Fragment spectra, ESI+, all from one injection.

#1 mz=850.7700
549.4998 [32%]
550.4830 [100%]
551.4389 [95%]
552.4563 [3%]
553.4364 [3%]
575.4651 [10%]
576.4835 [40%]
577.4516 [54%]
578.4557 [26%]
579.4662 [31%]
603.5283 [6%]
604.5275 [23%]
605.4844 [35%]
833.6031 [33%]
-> Tentative composition C53H102NO6+. What was isolated is the M+2 isotope of that ion. Elutes at 27.4 min.

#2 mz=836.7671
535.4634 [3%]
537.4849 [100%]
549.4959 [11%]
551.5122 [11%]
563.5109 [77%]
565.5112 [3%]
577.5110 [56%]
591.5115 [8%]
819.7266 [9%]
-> Tentative composition C52H102NO6+. A better scan would help confirm this. Elutes at 27.7 min.

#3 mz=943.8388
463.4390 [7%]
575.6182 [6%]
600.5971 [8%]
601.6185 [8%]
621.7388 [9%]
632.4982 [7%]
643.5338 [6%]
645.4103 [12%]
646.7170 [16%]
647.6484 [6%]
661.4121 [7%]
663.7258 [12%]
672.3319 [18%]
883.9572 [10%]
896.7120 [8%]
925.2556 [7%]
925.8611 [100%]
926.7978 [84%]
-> Tentative composition C59H111N2O6+. Another ion of the same compound would help confirm this. Elutes at 27.9 min.

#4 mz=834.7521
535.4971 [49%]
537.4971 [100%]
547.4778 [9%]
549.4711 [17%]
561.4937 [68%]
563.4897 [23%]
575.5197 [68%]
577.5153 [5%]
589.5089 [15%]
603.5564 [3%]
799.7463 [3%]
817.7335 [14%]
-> Composition C52H100NO6+; not identified further. A better scan would help confirm this. Elutes at 27.2 min.

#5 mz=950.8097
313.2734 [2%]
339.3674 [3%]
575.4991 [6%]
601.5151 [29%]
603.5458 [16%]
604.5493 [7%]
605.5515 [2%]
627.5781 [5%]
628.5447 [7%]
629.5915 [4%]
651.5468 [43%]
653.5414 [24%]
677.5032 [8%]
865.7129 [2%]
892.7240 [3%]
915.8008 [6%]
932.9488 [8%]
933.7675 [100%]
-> Tentative composition C61H108NO6+. Elutes at 27.3 min.

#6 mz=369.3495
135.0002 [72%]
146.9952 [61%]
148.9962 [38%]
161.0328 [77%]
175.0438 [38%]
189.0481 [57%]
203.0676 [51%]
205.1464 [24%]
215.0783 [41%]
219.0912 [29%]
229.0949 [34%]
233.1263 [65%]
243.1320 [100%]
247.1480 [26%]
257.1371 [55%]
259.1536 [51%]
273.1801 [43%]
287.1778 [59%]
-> Composition C27H45+; not identified further. A better scan would help confirm this. Much of the strong signal is not assigned to this ion. Elutes at 27.6 min.

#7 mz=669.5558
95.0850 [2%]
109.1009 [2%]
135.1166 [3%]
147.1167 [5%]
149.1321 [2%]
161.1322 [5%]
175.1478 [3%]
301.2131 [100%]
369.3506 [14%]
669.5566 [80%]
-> Tentatively the lipid CE 18:3 (C45H74O2, [M+Na]+). Elutes at 27.7 min.
Peak assignments: m/z 147.1167 C11H15+; m/z 161.1322 C12H17+; m/z 301.2131 C18H30NaO2+; m/z 369.3506 C27H45+; m/z 669.5566 precursor

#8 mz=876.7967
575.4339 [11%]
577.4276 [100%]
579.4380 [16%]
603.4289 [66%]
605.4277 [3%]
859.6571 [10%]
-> Composition C55H106NO6+; not identified further. A better scan would help confirm this. Much of the strong signal is not assigned to this ion. Elutes at 28.1 min.

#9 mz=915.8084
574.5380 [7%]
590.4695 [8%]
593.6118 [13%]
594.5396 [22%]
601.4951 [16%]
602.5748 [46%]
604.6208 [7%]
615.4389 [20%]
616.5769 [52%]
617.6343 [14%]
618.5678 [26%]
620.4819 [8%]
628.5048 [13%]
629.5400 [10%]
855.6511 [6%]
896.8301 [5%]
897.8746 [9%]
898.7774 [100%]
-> Composition C57H107N2O6+; not identified further. Another ion of the same compound would help confirm this. Elutes at 27.6 min.
Peak assignments: m/z 574.5380 C34H72NO5+; m/z 601.4951 C37H65N2O4+; m/z 602.5748 C39H74N2O2+•; m/z 617.6343 C41H81N2O+; m/z 618.5678 C36H76NO6+; m/z 628.5048 C40H68O5+•; m/z 629.5400 C40H71NO4+•

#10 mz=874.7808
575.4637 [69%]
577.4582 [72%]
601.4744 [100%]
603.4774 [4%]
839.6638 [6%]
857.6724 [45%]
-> Composition C55H104NO6+; not identified further. A better scan would help confirm this. Much of the strong signal is not assigned to this ion. Elutes at 27.6 min.

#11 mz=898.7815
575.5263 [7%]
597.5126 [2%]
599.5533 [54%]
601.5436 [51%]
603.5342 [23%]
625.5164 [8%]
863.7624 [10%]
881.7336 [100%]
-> Tentative composition C57H104NO6+. Elutes at 27.2 min.

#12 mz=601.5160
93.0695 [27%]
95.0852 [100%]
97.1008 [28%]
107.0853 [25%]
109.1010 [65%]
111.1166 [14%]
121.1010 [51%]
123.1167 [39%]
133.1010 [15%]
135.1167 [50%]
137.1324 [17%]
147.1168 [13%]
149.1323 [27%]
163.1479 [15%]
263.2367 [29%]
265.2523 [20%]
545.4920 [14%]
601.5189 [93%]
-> Tentative composition C39H69O4+. Elutes at 27.5 min.
Peak assignments: m/z 93.0695 C7H9+; m/z 95.0852 C7H11+; m/z 97.1008 C7H13+; m/z 107.0853 C8H11+; m/z 109.1010 C8H13+; m/z 111.1166 C8H15+; m/z 121.1010 C9H13+; m/z 123.1167 C9H15+; m/z 133.1010 C10H13+; m/z 135.1167 C10H15+; m/z 137.1324 C10H17+; m/z 147.1168 C11H15+; m/z 149.1323 C11H17+; m/z 163.1479 C12H19+; m/z 263.2367 C18H31O+; m/z 265.2523 C18H33O+; m/z 545.4920 C36H65O3+; m/z 601.5189 precursor

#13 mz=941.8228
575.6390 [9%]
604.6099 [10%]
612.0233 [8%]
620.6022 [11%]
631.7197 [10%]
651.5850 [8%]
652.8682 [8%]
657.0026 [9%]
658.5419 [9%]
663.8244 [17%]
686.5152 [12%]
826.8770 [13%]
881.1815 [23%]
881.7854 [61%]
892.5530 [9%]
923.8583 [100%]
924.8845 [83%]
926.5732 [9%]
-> Composition C59H109N2O6+; not identified further. Another ion of the same compound would help confirm this. Elutes at 27.6 min.

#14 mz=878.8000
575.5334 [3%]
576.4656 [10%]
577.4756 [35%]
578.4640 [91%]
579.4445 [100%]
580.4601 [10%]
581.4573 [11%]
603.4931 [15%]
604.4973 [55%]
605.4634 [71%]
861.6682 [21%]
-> Tentative composition C55H106NO6+. What was isolated is the M+2 isotope of that ion. Elutes at 28.0 min.

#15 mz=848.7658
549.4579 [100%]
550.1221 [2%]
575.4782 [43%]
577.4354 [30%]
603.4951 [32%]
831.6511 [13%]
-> Tentative composition C53H102NO6+. Much of the strong signal is not assigned to this ion. Elutes at 27.4 min.

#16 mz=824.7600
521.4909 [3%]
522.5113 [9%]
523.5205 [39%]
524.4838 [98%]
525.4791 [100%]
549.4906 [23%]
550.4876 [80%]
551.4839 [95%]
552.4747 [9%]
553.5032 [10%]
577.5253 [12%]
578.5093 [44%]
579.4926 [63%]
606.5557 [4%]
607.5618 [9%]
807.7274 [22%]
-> Tentative composition C51H100NO6+. What was isolated is the M+2 isotope of that ion. Elutes at 27.5 min.

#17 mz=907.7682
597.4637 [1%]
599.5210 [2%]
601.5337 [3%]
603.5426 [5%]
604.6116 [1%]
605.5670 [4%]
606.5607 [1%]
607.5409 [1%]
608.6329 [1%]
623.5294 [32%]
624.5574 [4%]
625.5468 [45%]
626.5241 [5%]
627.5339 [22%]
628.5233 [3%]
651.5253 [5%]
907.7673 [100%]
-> Composition C57H104NaO6+; not identified further. A better scan would help confirm this. Elutes at 28.0 min.

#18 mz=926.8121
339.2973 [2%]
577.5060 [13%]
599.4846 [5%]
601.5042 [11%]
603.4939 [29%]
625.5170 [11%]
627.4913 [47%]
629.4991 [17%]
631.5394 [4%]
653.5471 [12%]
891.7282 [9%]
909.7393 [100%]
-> Tentative composition C59H108NO6+. A better scan would help confirm this. Elutes at 27.6 min.

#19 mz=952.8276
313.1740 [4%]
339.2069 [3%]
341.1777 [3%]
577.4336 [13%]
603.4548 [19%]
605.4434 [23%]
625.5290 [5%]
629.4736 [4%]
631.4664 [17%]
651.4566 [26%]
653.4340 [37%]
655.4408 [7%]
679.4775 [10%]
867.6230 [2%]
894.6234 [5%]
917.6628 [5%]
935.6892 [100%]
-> Tentative composition C61H110NO6+. Much of the strong signal is not assigned to this ion. Elutes at 27.8 min.

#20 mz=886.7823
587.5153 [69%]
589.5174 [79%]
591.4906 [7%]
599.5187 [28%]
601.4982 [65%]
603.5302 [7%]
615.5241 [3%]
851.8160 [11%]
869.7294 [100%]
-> Composition C56H104NO6+; not identified further. Much of the strong signal is not assigned to this ion. Elutes at 27.3 min.

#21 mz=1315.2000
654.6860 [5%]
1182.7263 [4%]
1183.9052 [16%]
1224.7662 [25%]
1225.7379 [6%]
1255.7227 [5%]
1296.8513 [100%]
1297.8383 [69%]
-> Tentative composition C90H156NO4+. Another ion of the same compound would help confirm this. Much of the strong signal is not assigned to this ion. Elutes at 28.2 min.

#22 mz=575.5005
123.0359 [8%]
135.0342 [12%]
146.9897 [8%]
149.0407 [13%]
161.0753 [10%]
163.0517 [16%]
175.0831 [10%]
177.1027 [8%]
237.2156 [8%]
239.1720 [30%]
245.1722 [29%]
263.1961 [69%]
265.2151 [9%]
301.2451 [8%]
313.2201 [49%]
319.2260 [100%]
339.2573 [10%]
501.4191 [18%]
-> Tentative composition C37H67O4+. Much of the strong signal is not assigned to this ion. Elutes at 27.5 min.

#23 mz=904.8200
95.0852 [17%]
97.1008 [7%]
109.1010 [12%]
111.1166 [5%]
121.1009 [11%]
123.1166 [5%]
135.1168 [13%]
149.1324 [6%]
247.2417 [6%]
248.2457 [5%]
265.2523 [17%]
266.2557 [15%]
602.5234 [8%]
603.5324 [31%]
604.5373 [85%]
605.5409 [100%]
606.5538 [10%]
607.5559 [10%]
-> Composition C57H108NO6+; not identified further. What was isolated is the M+2 isotope of that ion. Elutes at 27.9 min.

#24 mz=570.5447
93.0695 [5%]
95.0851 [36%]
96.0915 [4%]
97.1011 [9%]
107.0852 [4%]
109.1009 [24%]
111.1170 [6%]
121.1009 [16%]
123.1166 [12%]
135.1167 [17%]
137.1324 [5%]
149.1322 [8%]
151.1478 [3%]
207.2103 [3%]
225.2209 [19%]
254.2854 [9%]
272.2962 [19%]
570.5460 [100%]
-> Fragments with one fitting formula: 151.1478 C11H19+, 149.1322 C11H17+, 137.1324 C10H17+, 135.1167 C10H15+, 123.1166 C9H15+, 121.1009 C9H13+, 111.1170 C8H15+, 109.1009 C8H13+, 107.0852 C8H11+, 97.1011 C7H13+, 95.0851 C7H11+, 93.0695 C7H9+. Elutes at 27.4 min.

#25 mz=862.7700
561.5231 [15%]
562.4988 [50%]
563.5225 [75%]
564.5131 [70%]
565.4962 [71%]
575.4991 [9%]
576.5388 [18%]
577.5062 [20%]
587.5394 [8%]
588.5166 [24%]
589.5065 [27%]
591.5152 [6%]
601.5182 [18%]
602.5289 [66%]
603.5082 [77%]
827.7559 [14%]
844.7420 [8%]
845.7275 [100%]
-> Tentative composition C54H102NO6+. What was isolated is the M+2 isotope of that ion. Elutes at 27.3 min.

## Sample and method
Source: Homo sapiens
MS platform: LTQ Velos ETD
Study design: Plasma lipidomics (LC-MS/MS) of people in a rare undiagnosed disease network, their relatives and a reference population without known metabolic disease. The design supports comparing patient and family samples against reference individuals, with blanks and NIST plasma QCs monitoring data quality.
Method: LC-MS/MS lipidomics positive mode
Clinical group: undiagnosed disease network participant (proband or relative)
Material: blood plasma
Data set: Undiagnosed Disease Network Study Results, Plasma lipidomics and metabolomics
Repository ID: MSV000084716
